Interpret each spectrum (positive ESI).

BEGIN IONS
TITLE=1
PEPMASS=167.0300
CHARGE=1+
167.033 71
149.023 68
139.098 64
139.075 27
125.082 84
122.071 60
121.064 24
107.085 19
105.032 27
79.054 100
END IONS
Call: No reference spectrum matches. Formula: undetermined. tR 26.9 min.

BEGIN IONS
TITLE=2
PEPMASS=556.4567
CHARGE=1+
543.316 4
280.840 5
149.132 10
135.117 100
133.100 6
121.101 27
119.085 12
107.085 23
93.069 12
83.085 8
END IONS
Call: The ion is C32H62NO6+. A better scan would help confirm this. Confidence 0.95. tR 22.7 min.
Assigned peaks: 149.132 = C11H17+; 135.117 = C10H15+; 133.100 = C10H13+; 121.101 = C9H13+; 119.085 = C9H11+; 107.085 = C8H11+; 93.069 = C7H9+; 83.085 = C6H11+

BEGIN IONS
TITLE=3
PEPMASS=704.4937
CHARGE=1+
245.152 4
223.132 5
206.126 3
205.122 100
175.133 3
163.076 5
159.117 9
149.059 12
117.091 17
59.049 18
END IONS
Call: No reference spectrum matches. Formula candidates: C37H70NO11+ 0.75. Assuming C37H70NO11+: assigned ions: 223.132 C13H19O3+, 205.122 C13H17O2+, 163.076 C10H11O2+, 159.117 C12H15+, 149.059 C9H9O2+, 117.091 C6H13O2+, 59.049 C3H7O+. tR 19.8 min.

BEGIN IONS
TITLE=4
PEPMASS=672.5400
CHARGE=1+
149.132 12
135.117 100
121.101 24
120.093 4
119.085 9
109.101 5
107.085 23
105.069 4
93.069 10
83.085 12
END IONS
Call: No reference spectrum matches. Formula candidates: C38H74NO8+ 0.89. Top candidate: [M+H]+ of C38H73NO8. Assuming C38H74NO8+: fragment formulas: 149.132 C11H17+, 135.117 C10H15+, 121.101 C9H13+, 119.085 C9H11+, 109.101 C8H13+, 107.085 C8H11+, 105.069 C8H9+, 93.069 C7H9+, 83.085 C6H11+. tR 23.2 min.

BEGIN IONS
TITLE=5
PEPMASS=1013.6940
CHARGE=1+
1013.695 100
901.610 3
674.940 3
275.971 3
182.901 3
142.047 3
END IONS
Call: The ion is C50H102NaO18+. Another ion of the same compound would help confirm this. tR 21.4 min.

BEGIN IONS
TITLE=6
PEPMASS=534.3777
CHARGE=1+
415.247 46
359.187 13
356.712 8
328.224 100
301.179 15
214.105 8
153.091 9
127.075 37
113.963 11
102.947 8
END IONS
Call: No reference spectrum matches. Formula: undetermined. Fragments with one fitting formula: 153.091 C9H13O2+, 127.075 C7H11O2+. tR 20.8 min.

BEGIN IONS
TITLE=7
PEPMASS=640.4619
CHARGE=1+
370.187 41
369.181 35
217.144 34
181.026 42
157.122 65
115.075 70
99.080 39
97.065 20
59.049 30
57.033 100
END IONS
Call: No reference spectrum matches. Formula: undetermined. Fragments with one fitting formula: 157.122 C9H17O2+, 115.075 C6H11O2+, 99.080 C6H11O+, 97.065 C6H9O+, 59.049 C3H7O+, 57.033 C3H5O+. tR 20.2 min.

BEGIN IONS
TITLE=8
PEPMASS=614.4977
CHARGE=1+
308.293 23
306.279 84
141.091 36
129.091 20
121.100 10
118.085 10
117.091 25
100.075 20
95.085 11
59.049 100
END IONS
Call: Tentative composition C35H68NO7+. Confidence 0.55. tR 21.8 min.
Assigned peaks: 306.279 = C20H36NO+; 141.091 = C8H13O2+; 129.091 = C7H13O2+; 117.091 = C6H13O2+; 95.085 = C7H11+; 59.049 = C3H7O+

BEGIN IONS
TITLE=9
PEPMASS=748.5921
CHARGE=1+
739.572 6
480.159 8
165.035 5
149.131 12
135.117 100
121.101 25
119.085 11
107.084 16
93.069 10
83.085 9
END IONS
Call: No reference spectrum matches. Formula: undetermined. Fragments with one fitting formula: 135.117 C10H15+, 121.101 C9H13+, 119.085 C9H11+. tR 22.5 min.

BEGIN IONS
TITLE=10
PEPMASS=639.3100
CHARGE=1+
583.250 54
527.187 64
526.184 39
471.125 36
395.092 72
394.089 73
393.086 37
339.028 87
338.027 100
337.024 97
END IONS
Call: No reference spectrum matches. Formula: undetermined. tR 20.9 min.

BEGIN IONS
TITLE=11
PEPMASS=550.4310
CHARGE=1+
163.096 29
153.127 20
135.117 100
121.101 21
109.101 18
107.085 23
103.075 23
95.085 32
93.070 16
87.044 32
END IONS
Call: Tentative composition C29H60NO8+. Another ion of the same compound would help confirm this. Confidence 0.57. tR 20.1 min.
Assigned peaks: 163.096 = C7H15O4+; 153.127 = C10H17O+; 135.117 = C10H15+; 121.101 = C9H13+; 109.101 = C8H13+; 107.085 = C8H11+; 103.075 = C5H11O2+; 95.085 = C7H11+; 93.070 = C7H9+; 87.044 = C4H7O2+

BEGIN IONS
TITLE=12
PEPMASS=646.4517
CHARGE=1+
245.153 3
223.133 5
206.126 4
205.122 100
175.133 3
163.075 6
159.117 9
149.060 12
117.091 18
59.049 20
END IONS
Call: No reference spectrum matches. Formula candidates: C34H64NO10+ 0.71. Top candidate: [M+NH4]+ of C34H60O10. Assuming C34H64NO10+: assigned ions: 223.133 C13H19O3+, 205.122 C13H17O2+, 163.075 C10H11O2+, 159.117 C12H15+, 149.060 C9H9O2+, 117.091 C6H13O2+, 59.049 C3H7O+. tR 19.4 min.

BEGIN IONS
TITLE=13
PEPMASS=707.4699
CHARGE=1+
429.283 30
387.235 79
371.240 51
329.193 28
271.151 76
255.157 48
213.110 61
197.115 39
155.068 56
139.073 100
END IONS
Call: Tentative composition C35H72KO11+. Another ion of the same compound would help confirm this. tR 21.2 min.

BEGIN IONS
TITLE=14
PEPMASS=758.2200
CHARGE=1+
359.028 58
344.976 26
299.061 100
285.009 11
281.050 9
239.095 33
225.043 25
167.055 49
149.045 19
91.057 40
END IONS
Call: Reads as siloxane background ion. Confidence 0.95. tR 23.8 min.

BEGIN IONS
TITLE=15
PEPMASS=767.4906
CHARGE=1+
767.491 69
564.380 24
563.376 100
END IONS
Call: Tentative composition C40H72NaO12+. A better scan would help confirm this. Confidence 0.79. tR 20.1 min.

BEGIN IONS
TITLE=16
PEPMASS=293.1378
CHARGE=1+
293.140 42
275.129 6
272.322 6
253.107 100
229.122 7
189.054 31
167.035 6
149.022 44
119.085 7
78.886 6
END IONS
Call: Tentative composition C16H21O5+. Confidence 0.78. tR 25.2 min.
Assigned peaks: 293.140 = C16H21O5+ precursor; 253.107 = C13H17O5+ (loss of C3H4); 229.122 = C15H17O2+ (loss of CH2O2 + H2O); 189.054 = C11H9O3+ (loss of C5H12O2); 149.022 = C8H5O3+ (loss of C8H16O2); 119.085 = C9H11+ (loss of C7H10O5)

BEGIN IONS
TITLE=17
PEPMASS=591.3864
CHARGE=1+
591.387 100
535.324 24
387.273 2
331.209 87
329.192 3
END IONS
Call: C32H56NaO8+; most likely C32H56O8 as [M+Na]+. No structure assigned. Confidence 0.78. tR 21.0 min.
Assigned peaks: 591.387 = C32H56NaO8+ precursor; 535.324 = C28H48NaO8+ (loss of C4H8); 331.209 = C15H32NaO6+

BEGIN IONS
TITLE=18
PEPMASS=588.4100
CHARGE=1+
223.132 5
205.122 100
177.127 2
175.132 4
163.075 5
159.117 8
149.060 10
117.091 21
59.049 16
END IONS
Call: C31H58NO9+; most likely C31H54O9 as [M+NH4]+. No structure assigned. Confidence 0.78. tR 19.0 min.
Assigned peaks: 223.132 = C13H19O3+; 205.122 = C13H17O2+; 175.132 = C9H19O3+; 163.075 = C10H11O2+; 159.117 = C12H15+; 149.060 = C9H9O2+; 117.091 = C6H13O2+; 59.049 = C3H7O+

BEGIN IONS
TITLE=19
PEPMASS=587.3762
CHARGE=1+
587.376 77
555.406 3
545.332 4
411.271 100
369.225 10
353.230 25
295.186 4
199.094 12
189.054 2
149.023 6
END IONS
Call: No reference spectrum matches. Formula: undetermined. tR 19.9 min.

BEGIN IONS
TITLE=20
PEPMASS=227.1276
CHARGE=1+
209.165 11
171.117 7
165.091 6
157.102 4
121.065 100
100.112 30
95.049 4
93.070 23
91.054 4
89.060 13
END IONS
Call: Tentatively 2-[2-(2-phenoxyethoxy)ethoxy]ethanol, OCCOCCOCCOc1ccccc1 or a related isomer (C12H18O4, [M+H]+). Confidence 0.51. tR 19.5 min.
Assigned peaks: 165.091 = C10H13O2+ (loss of C2H6O2); 121.065 = C8H9O+ (loss of C4H10O3); 95.049 = C6H7O+ (loss of C6H12O3); 93.070 = C7H9+ (loss of C5H10O4); 91.054 = C7H7+ (loss of C5H12O4); 89.060 = C4H9O2+ (loss of C8H10O2)
Chance of each structure for C12H18O4 [M+H]+: 2-[2-(2-phenoxyethoxy)ethoxy]ethanol, OCCOCCOCCOc1ccccc1: 43%; not listed: 57%

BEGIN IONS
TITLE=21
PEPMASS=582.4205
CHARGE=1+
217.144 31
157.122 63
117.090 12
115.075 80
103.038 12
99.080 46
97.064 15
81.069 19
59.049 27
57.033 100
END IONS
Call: Tentative composition C29H60NO10+. Confidence 0.51. tR 19.9 min.
Assigned peaks: 217.144 = C11H21O4+; 157.122 = C9H17O2+; 117.090 = C6H13O2+; 115.075 = C6H11O2+; 99.080 = C6H11O+; 97.064 = C6H9O+; 81.069 = C6H9+; 59.049 = C3H7O+; 57.033 = C3H5O+

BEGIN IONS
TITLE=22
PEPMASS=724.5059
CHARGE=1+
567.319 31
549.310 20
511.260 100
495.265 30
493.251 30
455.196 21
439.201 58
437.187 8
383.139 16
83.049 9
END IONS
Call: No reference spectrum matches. Formula: undetermined. Fragments with one fitting formula: 83.049 C5H7O+. tR 23.3 min.

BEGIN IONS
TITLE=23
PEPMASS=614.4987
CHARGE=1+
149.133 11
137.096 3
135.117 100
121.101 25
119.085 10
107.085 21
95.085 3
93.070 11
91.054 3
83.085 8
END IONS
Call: Tentative composition C35H68NO7+. Confidence 0.63. tR 22.9 min.
Assigned peaks: 149.133 = C11H17+; 135.117 = C10H15+; 121.101 = C9H13+; 119.085 = C9H11+; 107.085 = C8H11+; 93.070 = C7H9+; 83.085 = C6H11+
Chance of each structure for C35H64O7 [M+NH4]+: Annonacin, CCCCCCCCCCCCC(O)C1CCC(C(O)CCCCC(O)CCCCCC(O)CC2=CC(C)OC2=O)O1: 19%; CCCCCCCCCCCCCC(=O)C1CCC(C(O)CCC(O)CCCCCCC(O)CC2CC(C)OC2=O)O1: 5%; CCCCCCCCCCC(O)C1CCC(C(O)CCCC(O)CCCCCCCCC(O)CC2=CC(C)OC2=O)O1: 5%; CCCCCCCCCCCCCCC(O)C1CCC(C(O)CCC(O)CCCCCC2CC(CC(C)=O)C(=O)O2)O1: 4%; muricin A, CCCCCC(O)C(O)CCCCCCC(O)C1CCC(CCCCCCCCCCC(O)CC2=CC(C)OC2=O)O1: 4%; not listed: 63%

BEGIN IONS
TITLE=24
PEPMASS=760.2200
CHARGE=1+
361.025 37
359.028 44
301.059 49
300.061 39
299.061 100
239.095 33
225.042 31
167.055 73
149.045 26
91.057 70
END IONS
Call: Reads as siloxane background ion. Confidence 0.95. tR 23.9 min.

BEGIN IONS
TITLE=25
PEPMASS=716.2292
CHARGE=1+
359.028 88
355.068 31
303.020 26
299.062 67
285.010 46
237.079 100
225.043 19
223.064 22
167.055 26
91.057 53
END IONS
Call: Reads as siloxane background ion. Confidence 0.95. tR 23.4 min.

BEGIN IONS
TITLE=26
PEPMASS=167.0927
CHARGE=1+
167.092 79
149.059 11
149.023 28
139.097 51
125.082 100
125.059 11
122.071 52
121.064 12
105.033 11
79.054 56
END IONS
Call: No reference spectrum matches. Formula candidates: C7H11N4O+ 0.78. Assuming C7H11N4O+: fragments: 139.097 C6H11N4+, 125.082 C5H9N4+, 122.071 C6H8N3+. Neutral losses: CO to 139.097, C2H2O to 125.082, CH3NO to 122.071. tR 25.5 min.

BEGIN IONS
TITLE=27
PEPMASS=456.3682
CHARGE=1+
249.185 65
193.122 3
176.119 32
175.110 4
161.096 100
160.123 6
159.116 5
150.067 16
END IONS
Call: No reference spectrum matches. Formula candidates: C26H50NO5+ 0.80. Assuming C26H50NO5+: fragment formulas: 249.185 C16H25O2+, 161.096 C11H13O+, 159.116 C12H15+. tR 21.2 min.

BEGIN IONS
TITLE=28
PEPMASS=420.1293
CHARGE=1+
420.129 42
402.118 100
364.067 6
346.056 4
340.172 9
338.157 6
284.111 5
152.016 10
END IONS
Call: C21H26NO4S2+; most likely C21H25NO4S2 as [M+H]+. No structure assigned. Confidence 0.77. tR 23.2 min.
Assigned peaks: 420.129 = C21H26NO4S2+ precursor; 402.118 = C21H24NO3S2+ (loss of H2O); 364.067 = C17H18NO4S2+ (loss of C4H8); 346.056 = C17H16NO3S2+ (loss of C4H10O); 340.172 = C21H26NOS+ (loss of SO3); 338.157 = C21H24NOS+ (loss of H2O3S); 152.016 = C7H6NOS+

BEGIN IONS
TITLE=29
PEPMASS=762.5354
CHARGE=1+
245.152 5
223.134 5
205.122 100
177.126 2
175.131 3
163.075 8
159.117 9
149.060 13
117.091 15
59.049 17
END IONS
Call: Tentative composition C40H76NO12+. Another ion of the same compound would help confirm this. Confidence 0.72. tR 20.1 min.
Assigned peaks: 245.152 = C16H21O2+; 205.122 = C13H17O2+; 163.075 = C10H11O2+; 159.117 = C12H15+; 149.060 = C9H9O2+; 117.091 = C6H13O2+; 59.049 = C3H7O+

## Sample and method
Source given for the study: environmental samples
Mass spectrometer: Q Exactive
Preparation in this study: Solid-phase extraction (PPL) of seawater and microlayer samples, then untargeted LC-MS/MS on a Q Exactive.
Run details: setting: seaspray mesocosm; material: filter; extract: solid-phase extraction (PPL)
Study: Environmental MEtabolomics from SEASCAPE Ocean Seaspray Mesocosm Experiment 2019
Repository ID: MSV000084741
